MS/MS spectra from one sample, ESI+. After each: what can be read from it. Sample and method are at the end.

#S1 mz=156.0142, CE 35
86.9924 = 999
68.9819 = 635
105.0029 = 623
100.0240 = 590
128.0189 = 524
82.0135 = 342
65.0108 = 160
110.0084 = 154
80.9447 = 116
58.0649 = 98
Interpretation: Likely magnesium adduct ion: MgC4H6NO4+. It comes off at 50 s.

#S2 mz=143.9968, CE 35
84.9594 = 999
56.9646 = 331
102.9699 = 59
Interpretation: Likely inorganic or metal-containing ion. It comes off at 49 s.

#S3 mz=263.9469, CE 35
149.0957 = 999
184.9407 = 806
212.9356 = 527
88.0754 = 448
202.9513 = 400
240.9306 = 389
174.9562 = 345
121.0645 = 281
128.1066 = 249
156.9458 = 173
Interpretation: Likely metal adduct ion. It comes off at 49 s.

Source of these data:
Organism: Homo sapiens
Mass spectrometer: Thermo Orbitrap Fusion Lumos Tribrid
Time: day 28 after CAR T infusion
Treatment: CD19 CAR T cell therapy
Method: reversed-phase positive
Clinical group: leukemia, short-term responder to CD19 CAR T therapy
Material: bone marrow serum
This injection: sample source: Bone marrow serum
Title: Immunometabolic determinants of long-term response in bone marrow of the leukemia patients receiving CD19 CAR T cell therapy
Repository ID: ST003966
